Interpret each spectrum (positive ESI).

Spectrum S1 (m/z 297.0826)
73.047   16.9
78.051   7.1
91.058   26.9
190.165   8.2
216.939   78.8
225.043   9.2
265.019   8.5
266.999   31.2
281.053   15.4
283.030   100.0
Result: Reads as iron adduct ion (FeC10H25O4S+). Estimated probability 0.68. Eluted at 4.5 min.

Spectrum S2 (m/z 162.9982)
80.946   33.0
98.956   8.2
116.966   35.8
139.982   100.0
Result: Reads as inorganic or metal-containing ion. Estimated probability 0.80. Eluted at 4.4 min.

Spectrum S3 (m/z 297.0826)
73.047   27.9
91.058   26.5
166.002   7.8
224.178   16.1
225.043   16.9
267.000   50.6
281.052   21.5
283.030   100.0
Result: Reads as iron adduct ion (FeC10H25O4S+). Estimated probability 0.68. Eluted at 4.4 min.

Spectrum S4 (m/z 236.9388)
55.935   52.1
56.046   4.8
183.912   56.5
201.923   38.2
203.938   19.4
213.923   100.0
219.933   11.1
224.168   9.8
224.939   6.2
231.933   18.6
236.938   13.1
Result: Reads as inorganic or metal-containing ion. Estimated probability 0.80. Eluted at 4.4 min.

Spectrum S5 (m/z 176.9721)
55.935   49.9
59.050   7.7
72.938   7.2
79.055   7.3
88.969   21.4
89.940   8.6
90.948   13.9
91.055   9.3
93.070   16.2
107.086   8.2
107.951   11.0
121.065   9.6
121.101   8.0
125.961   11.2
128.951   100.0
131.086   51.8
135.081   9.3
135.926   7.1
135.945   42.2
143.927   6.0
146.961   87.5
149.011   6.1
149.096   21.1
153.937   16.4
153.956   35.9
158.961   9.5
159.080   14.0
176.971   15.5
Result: Reads as inorganic or metal-containing ion. Estimated probability 0.80. Eluted at 4.5 min.

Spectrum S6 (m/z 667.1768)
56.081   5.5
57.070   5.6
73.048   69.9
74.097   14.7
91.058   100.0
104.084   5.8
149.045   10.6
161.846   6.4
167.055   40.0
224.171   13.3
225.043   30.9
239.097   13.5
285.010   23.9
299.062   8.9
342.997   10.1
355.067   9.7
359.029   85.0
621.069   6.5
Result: Reads as siloxane background ion. Estimated probability 0.95. Eluted at 4.5 min.

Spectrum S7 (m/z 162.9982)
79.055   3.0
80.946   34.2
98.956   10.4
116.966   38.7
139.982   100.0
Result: Reads as inorganic or metal-containing ion. Estimated probability 0.80. Eluted at 4.5 min.

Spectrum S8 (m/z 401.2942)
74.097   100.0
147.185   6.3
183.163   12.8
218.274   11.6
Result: Best ion formula, uncertain: C18H42NO8+. What was isolated is the M+1 isotope of that ion. Estimated probability 0.64. Eluted at 4.4 min.

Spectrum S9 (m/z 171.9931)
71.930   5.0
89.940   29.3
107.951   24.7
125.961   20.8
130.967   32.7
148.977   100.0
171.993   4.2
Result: Reads as inorganic or metal-containing ion. Estimated probability 0.80. Eluted at 4.4 min.

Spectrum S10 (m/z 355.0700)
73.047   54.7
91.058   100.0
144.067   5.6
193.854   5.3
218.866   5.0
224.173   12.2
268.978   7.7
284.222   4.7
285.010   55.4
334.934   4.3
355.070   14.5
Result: Reads as siloxane background ion. Estimated probability 0.95. Eluted at 4.4 min.

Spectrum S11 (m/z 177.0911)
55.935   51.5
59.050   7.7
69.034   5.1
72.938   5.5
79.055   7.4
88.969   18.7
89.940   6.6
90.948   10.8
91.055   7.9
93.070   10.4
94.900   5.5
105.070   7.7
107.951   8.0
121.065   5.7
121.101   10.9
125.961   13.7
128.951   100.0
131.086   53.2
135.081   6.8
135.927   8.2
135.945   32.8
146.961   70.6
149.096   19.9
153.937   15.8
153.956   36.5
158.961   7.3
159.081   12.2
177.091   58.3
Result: Best ion formula, uncertain: C11H13O2+. Some main peaks are unassigned, so the spectrum may be mixed. Eluted at 4.4 min.

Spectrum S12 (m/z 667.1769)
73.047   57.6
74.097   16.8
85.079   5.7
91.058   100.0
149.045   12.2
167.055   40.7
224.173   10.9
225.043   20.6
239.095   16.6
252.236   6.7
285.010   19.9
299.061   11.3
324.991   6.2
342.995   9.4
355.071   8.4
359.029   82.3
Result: Reads as siloxane background ion. Estimated probability 0.95. Eluted at 4.4 min.

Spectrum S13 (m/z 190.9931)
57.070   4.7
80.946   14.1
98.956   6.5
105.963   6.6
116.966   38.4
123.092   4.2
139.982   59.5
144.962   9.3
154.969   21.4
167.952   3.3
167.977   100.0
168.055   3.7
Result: Reads as inorganic or metal-containing ion. Estimated probability 0.80. Eluted at 4.5 min.

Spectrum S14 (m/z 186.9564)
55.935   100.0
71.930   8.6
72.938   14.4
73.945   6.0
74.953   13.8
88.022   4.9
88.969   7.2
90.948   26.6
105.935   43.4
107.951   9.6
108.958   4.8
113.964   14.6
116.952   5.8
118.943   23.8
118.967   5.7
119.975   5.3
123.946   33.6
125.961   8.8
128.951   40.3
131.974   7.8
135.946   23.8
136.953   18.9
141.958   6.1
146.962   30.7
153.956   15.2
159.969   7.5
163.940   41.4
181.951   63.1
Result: Reads as inorganic or metal-containing ion. Estimated probability 0.80. Eluted at 4.5 min.

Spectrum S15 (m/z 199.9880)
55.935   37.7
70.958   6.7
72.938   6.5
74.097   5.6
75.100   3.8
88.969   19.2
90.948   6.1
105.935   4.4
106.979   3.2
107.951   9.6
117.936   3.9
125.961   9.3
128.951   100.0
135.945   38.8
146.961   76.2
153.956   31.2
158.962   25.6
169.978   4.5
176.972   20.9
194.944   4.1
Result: Reads as inorganic or metal-containing ion. Estimated probability 0.80. Eluted at 4.4 min.

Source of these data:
MS platform: Q Exactive
Run details: run type: blank; method: LC-MS/MS positive mode, Q Exactive
Data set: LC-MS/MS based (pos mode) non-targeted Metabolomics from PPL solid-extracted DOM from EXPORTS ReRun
Tags: dom, EXPORTS, Marine Metabolomics
Repository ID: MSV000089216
